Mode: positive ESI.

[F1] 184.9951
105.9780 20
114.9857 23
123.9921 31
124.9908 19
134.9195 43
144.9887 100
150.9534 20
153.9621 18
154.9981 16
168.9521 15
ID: Reads as inorganic or metal-containing ion. It comes off at 0.7 min.

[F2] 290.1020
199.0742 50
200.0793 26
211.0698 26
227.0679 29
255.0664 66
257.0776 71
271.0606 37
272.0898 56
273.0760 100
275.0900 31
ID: Tentative composition C15H16NO5+. It comes off at 2.8 min.
Assigned peaks: 199.0742 C13H11O2+; 227.0679 C14H11O3+; 255.0664 C15H11O4+; 272.0898 C15H14NO4+; 273.0760 C15H13O5+

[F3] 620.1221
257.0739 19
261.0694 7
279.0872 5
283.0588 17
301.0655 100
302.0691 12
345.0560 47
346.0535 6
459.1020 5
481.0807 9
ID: Ranked ion formulas (unconfirmed): C27H26NO16+ (97% of fragment height). It comes off at 2.8 min.

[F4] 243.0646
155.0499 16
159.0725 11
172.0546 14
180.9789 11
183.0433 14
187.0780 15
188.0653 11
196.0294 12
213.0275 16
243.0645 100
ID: Tentative composition C14H11O4+. It comes off at 2.9 min.

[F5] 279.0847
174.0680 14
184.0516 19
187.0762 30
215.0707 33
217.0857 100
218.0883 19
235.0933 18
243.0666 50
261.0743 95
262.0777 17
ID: C14H15O6+; most likely C14H14O6 as [M+H]+. No structure assigned. It comes off at 2.9 min.
Assigned peaks: 187.0762 C12H11O2+; 215.0707 C13H11O3+; 217.0857 C13H13O3+; 243.0666 C14H11O4+; 261.0743 C14H13O5+

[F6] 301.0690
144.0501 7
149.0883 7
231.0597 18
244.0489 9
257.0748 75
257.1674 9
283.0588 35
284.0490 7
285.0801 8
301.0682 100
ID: Composition C14H14NaO6+; not identified further. Another ion of the same compound would help confirm this. It comes off at 3.0 min.

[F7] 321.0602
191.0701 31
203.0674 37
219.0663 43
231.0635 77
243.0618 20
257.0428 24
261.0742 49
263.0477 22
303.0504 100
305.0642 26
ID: Tentatively alternarian acid, COc1cc(O)c(C(=O)O)c(-c2c(C)cc(C(=O)O)oc2=O)c1 or a related isomer (C15H12O8, [M+H]+). It comes off at 3.0 min.
Ranked candidates for C15H12O8 [M+H]+: alternarian acid, COc1cc(O)c(C(=O)O)c(-c2c(C)cc(C(=O)O)oc2=O)c1, p=0.32; COc1cc(O)cc(-c2c(C)cc(C(=O)O)oc2=O)c1C(=O)O, p=0.11; Alternatain B, COc1cc(O)c(C(=O)O)c(-c2cc(=O)oc(C(=O)O)c2C)c1, p=0.07; COc1cc(O)c(C(=O)O)c(-c2c(C)cc(=O)oc2C(=O)O)c1, p=0.07; other, p=0.43
Assigned peaks: 191.0701 C11H11O3+; 219.0663 C12H11O4+; 231.0635 C13H11O4+; 257.0428 C14H9O5+; 303.0504 C15H11O7+

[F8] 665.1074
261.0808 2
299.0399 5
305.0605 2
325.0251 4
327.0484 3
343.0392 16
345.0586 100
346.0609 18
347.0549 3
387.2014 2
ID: Tentative composition C30H26NaO16+. It comes off at 3.0 min.

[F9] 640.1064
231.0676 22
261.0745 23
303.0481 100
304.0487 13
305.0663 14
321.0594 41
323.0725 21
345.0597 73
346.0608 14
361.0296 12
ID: Ranked ion formulas (unconfirmed): C33H22NO13+ (97% of fragment height). It comes off at 3.0 min.

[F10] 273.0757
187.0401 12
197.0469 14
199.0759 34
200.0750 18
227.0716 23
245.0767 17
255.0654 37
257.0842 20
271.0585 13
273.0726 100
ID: Composition C15H13O5+; not identified further. It comes off at 3.0 min.

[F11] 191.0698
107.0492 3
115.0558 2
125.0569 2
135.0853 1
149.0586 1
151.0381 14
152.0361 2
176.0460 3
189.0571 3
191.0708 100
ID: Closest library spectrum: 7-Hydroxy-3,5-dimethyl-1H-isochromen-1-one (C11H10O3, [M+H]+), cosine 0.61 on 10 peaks; too weak to name it. Ranked ion formulas (unconfirmed): C11H11O3+ (49% of fragment height). Assuming C11H11O3+: fragments: 151.0381 C8H7O3+, 149.0586 C9H9O2+, 115.0558 C9H7+, 107.0492 C7H7O+. Precursor loses C2H2O to 149.0586. It comes off at 3.1 min.

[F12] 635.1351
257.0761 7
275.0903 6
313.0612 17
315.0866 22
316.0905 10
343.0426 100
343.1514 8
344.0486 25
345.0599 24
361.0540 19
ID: Tentative composition C30H28NaO14+. It comes off at 3.1 min.
Assigned peaks: 257.0761 C13H14NaO4+

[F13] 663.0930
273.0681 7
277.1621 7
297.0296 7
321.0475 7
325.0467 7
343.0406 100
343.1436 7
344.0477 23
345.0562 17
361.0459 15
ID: C30H24NaO16+; most likely C15H12O8 as [2M+Na]+. No structure assigned. Another ion of the same compound would help confirm this. It comes off at 3.1 min.
Assigned peaks: 321.0475 C11H13O11+

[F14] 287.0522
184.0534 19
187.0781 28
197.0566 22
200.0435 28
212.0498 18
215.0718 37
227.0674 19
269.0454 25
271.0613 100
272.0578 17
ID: Tentative composition C15H11O6+. It comes off at 3.2 min.

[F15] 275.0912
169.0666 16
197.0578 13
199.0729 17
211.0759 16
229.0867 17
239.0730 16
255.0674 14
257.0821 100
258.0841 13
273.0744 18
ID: Composition C15H15O5+; not identified further. It comes off at 3.2 min.
Ranked candidates for C15H16O6 [M+H-H2O]+: Altenuene, COc1cc(O)c2c(c1)C1=CC(O)C(O)CC1(C)OC2=O, p=0.26; other, p=0.74
Assigned peaks: 197.0578 C13H9O2+; 211.0759 C14H11O2+; 229.0867 C14H13O3+; 257.0821 C15H13O4+

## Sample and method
Source given for the study: Fungi
Acquired on: maXis
Study design: A collection of fungal isolates from varied environments profiled by LC-MS on a maXis instrument for the GNPS platform.
Method: maXis
Dataset: Fungi Collection
Tags: Fungi
